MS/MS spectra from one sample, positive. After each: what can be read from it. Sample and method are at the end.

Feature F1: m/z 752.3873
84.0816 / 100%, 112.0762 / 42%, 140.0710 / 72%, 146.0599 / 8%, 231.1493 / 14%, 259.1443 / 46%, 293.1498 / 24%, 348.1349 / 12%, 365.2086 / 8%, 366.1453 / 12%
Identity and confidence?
Fragments with one fitting formula: 140.0710 C7H10NO2+, 112.0762 C6H10NO+, 84.0816 C5H10N+. tR 6.1 min.

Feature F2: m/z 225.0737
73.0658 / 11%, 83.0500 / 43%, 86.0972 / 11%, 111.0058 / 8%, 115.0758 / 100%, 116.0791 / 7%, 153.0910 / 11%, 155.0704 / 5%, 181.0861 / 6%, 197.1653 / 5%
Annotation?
Fragments with one fitting formula: 115.0758 C6H11O2+, 83.0500 C5H7O+, 73.0658 C4H9O+. tR 6.1 min.

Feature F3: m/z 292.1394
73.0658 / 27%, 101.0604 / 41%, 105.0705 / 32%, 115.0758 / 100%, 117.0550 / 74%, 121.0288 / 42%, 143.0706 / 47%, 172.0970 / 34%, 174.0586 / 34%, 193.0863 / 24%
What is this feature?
Formula candidates: C12H22NO7+ (83% of fragment height). Assuming C12H22NO7+: fragment formulas: 117.0550 C5H9O3+, 115.0758 C6H11O2+. tR 6.1 min.

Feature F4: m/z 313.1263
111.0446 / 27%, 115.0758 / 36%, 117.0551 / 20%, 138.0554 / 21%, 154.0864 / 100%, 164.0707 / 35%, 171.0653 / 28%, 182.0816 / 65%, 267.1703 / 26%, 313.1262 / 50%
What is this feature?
Fragments with one fitting formula: 138.0554 C7H8NO2+, 117.0551 C5H9O3+, 115.0758 C6H11O2+, 111.0446 C6H7O2+. tR 6.1 min.

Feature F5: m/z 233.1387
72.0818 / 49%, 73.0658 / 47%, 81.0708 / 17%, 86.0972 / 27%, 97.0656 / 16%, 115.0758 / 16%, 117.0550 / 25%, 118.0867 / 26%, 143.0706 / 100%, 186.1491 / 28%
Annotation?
Fragments with one fitting formula: 117.0550 C5H9O3+, 115.0758 C6H11O2+, 97.0656 C6H9O+, 86.0972 C5H12N+, 81.0708 C6H9+. tR 6.0 min.

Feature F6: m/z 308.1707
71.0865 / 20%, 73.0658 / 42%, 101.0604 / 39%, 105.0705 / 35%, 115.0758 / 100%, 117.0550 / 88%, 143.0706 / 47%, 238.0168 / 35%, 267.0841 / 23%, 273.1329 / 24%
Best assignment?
Fragments with one fitting formula: 117.0550 C5H9O3+, 115.0758 C6H11O2+, 105.0705 C8H9+, 101.0604 C5H9O2+, 73.0658 C4H9O+. Formula candidates: C13H26NO7+ (71% of fragment height). If right, neutral C13H22O7, [M+NH4]+. tR 6.1 min.

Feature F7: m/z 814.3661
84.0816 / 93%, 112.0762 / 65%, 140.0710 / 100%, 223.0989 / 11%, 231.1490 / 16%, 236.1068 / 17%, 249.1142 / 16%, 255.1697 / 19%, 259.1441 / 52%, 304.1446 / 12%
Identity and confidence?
Fragments with one fitting formula: 140.0710 C7H10NO2+, 112.0762 C6H10NO+, 84.0816 C5H10N+. tR 6.1 min.

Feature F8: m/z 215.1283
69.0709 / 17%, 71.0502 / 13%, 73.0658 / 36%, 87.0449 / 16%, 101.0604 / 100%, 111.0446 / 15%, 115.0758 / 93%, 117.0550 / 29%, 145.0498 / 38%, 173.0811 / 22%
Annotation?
Mass differences fit C3H6 to 173.0811, C6H10O4 to 69.0709. Fragments: 115.0758 C6H11O2+, 101.0604 C5H9O2+. Best ion formula, uncertain: C11H19O4+. tR 6.2 min.

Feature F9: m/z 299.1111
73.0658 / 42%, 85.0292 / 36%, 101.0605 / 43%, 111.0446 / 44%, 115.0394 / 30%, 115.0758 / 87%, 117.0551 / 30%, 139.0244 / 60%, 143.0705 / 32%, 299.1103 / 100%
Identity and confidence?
Fragments with one fitting formula: 115.0758 C6H11O2+, 111.0446 C6H7O2+, 101.0605 C5H9O2+, 85.0292 C4H5O2+, 73.0658 C4H9O+. tR 6.0 min.

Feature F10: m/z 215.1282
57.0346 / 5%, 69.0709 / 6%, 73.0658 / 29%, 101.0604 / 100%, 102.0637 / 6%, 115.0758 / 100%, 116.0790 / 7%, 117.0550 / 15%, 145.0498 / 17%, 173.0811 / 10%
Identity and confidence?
Best ion formula, uncertain: C11H19O4+. tR 6.0 min.

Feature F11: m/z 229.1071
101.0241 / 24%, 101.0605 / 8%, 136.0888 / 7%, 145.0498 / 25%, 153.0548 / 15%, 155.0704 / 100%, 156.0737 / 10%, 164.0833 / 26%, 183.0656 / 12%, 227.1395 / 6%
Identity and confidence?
Mass differences fit C2H6O to 183.0656. Best ion formula, uncertain: C11H17O5+. Another ion of the same compound would help confirm this. tR 6.1 min.

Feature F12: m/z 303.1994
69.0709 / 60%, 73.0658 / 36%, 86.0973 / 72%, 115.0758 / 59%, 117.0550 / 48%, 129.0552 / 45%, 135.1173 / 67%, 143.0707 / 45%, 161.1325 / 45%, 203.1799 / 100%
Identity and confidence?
Fragments with one fitting formula: 129.0552 C6H9O3+, 117.0550 C5H9O3+, 115.0758 C6H11O2+, 86.0973 C5H12N+. tR 6.2 min.

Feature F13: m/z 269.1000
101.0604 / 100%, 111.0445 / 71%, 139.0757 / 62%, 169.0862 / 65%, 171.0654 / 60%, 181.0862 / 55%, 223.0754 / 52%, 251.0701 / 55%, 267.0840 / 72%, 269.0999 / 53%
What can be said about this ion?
Fragments with one fitting formula: 111.0445 C6H7O2+, 101.0604 C5H9O2+. tR 6.2 min.

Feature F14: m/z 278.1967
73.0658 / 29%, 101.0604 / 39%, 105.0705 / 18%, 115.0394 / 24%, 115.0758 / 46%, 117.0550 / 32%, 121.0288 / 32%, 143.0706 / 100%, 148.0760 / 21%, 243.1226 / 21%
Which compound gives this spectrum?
Fragments with one fitting formula: 117.0550 C5H9O3+, 115.0758 C6H11O2+, 101.0604 C5H9O2+. Formula candidates: C13H28NO5+ (74% of fragment height). tR 6.0 min.

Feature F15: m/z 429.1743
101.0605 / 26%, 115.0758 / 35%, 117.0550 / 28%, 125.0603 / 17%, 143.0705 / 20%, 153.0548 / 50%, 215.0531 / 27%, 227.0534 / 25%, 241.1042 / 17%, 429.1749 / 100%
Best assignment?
Fragments with one fitting formula: 125.0603 C7H9O2+, 117.0550 C5H9O3+, 115.0758 C6H11O2+, 101.0605 C5H9O2+. tR 6.0 min.

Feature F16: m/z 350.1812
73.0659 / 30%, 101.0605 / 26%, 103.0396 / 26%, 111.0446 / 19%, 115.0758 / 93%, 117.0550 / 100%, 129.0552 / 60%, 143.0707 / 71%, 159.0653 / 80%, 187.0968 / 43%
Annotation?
Best ion formula, uncertain: C15H28NO8+. tR 6.1 min.

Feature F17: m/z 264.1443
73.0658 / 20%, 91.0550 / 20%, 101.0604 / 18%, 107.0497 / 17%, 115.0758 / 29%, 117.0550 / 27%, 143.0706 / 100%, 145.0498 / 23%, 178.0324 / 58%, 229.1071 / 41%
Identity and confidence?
Mass differences fit H2O + NH3 to 229.1071. Best ion formula, uncertain: C11H22NO6+. tR 6.1 min.

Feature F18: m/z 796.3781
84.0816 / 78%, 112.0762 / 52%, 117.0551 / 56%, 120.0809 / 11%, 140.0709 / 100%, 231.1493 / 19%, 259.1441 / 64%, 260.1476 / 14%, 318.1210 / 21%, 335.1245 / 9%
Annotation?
Fragments with one fitting formula: 140.0709 C7H10NO2+, 120.0809 C8H10N+, 117.0551 C5H9O3+, 112.0762 C6H10NO+, 84.0816 C5H10N+. tR 6.0 min.

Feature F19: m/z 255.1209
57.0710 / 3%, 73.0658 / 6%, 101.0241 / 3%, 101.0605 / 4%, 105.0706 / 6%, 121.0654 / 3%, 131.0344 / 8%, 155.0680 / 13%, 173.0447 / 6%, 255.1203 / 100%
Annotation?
Fragments with one fitting formula: 105.0706 C8H9+, 101.0605 C5H9O2+, 101.0241 C4H5O3+. tR 6.2 min.

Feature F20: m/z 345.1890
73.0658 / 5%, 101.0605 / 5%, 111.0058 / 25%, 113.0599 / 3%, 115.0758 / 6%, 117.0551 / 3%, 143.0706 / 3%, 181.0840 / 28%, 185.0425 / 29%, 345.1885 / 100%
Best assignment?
Fragments with one fitting formula: 117.0551 C5H9O3+, 115.0758 C6H11O2+, 113.0599 C6H9O2+, 101.0605 C5H9O2+. tR 6.0 min.

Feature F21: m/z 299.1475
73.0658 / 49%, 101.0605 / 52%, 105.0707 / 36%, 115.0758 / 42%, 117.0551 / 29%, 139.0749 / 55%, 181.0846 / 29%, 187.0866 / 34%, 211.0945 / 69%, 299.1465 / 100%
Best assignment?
Fragments with one fitting formula: 117.0551 C5H9O3+, 115.0758 C6H11O2+, 105.0707 C8H9+, 101.0605 C5H9O2+. tR 6.1 min.

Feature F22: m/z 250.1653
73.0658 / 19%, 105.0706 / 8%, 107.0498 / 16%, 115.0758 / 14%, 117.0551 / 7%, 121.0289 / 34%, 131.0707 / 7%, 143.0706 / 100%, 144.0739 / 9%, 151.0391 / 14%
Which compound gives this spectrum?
Best ion formula, uncertain: C11H24NO5+. Some main peaks are unassigned, so the spectrum may be mixed. tR 6.0 min.

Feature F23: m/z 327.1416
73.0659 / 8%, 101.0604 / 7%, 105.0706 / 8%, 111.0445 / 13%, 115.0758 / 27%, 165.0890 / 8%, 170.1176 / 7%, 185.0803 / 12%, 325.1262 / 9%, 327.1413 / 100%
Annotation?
Mass differences fit C6H10O5 to 165.0890. Fragments with one fitting formula: 115.0758 C6H11O2+, 111.0445 C6H7O2+, 105.0706 C8H9+, 101.0604 C5H9O2+. tR 6.1 min.

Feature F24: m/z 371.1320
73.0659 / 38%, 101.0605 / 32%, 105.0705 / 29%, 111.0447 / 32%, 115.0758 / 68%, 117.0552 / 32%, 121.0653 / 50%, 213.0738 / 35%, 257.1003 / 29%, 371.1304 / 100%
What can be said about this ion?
Fragments with one fitting formula: 121.0653 C8H9O+, 117.0552 C5H9O3+, 115.0758 C6H11O2+, 111.0447 C6H7O2+, 101.0605 C5H9O2+. tR 6.0 min.

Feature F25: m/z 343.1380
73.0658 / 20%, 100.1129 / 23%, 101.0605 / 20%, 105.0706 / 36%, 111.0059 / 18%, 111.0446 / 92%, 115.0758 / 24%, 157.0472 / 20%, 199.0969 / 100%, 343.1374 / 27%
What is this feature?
Best ion formula, uncertain: C16H23O8+. tR 6.2 min.

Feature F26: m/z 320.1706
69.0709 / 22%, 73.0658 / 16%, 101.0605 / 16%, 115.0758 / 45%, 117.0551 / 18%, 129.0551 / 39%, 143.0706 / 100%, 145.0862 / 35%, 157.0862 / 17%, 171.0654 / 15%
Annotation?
Formula candidates: C14H26NO7+ (87% of fragment height). Assuming C14H26NO7+: fragments: 145.0862 C7H13O3+, 129.0551 C6H9O3+, 115.0758 C6H11O2+, 69.0709 C5H9+. tR 6.1 min.

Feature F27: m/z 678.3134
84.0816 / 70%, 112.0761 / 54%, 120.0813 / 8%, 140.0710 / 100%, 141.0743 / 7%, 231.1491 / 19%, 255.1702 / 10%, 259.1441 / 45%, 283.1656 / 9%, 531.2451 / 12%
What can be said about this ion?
Fragments with one fitting formula: 140.0710 C7H10NO2+, 120.0813 C8H10N+, 112.0761 C6H10NO+, 84.0816 C5H10N+. tR 6.0 min.

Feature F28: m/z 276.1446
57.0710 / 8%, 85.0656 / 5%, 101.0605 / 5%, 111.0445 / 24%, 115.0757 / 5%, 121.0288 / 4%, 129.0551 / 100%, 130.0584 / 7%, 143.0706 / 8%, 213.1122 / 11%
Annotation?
Fragments with one fitting formula: 129.0551 C6H9O3+, 115.0757 C6H11O2+, 111.0445 C6H7O2+, 101.0605 C5H9O2+, 85.0656 C5H9O+. Formula candidates: C12H22NO6+ (86% of fragment height). tR 6.1 min.

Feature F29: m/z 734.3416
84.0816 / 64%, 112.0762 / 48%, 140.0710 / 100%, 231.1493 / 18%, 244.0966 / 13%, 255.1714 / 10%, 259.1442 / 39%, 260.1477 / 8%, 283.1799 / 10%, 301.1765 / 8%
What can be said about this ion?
Fragments with one fitting formula: 140.0710 C7H10NO2+, 112.0762 C6H10NO+, 84.0816 C5H10N+. tR 6.2 min.

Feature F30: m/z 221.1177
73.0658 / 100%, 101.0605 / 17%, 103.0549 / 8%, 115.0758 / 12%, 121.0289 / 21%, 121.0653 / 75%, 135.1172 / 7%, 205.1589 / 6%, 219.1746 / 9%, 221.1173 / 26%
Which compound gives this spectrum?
Best ion formula, uncertain: C13H17O3+. The call may need more than this one scan. tR 6.2 min.
Candidates for C13H16O3 [M+H]+, with the chance of each: 1-(4-ethoxyphenyl)pentane-1,4-dione, CCOc1ccc(C(=O)CCC(C)=O)cc1: 0.28 | 5-(4-ethoxyphenyl)-5-methyloxolan-2-one, CCOc1ccc(C2(C)CCC(=O)O2)cc1: 0.10 | other: 0.62

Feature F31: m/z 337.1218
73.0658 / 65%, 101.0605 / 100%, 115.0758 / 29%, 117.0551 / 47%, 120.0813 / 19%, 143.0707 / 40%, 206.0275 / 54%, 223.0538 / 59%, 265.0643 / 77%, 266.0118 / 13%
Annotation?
Main product ions: 265.0643 C12H13N2O3S+, 223.0538 C10H11N2O2S+, 101.0605 C5H9O2+, 73.0658 C4H9O+. Best ion formula, uncertain: C16H21N2O4S+. tR 6.1 min.

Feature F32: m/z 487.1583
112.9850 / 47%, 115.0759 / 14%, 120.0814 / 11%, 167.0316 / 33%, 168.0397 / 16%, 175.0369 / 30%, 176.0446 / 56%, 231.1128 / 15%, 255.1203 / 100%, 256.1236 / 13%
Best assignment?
Fragments with one fitting formula: 120.0814 C8H10N+, 115.0759 C6H11O2+. tR 6.0 min.

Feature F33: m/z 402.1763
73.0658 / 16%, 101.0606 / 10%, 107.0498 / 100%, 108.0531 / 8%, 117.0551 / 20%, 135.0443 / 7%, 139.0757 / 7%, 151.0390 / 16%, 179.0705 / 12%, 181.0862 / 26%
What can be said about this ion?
Fragments with one fitting formula: 117.0551 C5H9O3+, 107.0498 C7H7O+, 101.0606 C5H9O2+. Formula candidates: C18H28NO9+ (89% of fragment height). If right, neutral C18H24O9, [M+NH4]+. tR 6.1 min.

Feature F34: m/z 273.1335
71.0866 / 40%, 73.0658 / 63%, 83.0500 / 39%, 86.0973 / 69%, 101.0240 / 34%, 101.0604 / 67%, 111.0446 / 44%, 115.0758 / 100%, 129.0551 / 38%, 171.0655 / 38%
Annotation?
Fragments with one fitting formula: 115.0758 C6H11O2+, 111.0446 C6H7O2+, 101.0604 C5H9O2+, 86.0973 C5H12N+, 83.0500 C5H7O+. tR 6.1 min.

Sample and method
Organism: Fusarium fujikuroi
MS platform: Q Exactive
Study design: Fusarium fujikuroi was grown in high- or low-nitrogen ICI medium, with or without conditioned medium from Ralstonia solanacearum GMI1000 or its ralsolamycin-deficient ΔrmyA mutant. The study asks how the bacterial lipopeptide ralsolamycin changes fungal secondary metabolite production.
Medium: high-nitrogen ICI medium (60 mM NH4NO3)
Treatment: unconditioned medium control
Material: culture extract
Title: Fusarium
Keywords: Co-Culture 10% ICI 100% ICI
